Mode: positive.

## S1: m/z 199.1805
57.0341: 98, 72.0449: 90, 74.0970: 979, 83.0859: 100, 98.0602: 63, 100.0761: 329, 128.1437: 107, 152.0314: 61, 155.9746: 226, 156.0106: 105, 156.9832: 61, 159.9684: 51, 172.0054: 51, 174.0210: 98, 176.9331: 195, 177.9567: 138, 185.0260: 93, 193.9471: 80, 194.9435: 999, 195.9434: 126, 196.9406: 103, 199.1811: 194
Ion formula C11H23N2O+; adduct and structure open. This scan alone may not settle the call. Much of the strong signal is not assigned to this ion. Eluted at 0.5 min.

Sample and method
Source given for the study: environmental samples
Acquired on: Q Exactive HF
Preparation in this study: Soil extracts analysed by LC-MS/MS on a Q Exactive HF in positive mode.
Material: forest soil
Method: positive mode LC-MS/MS, Q Exactive HF
Setting: forest
Study: Tuebingen Forest Soil Meta-Metabolome
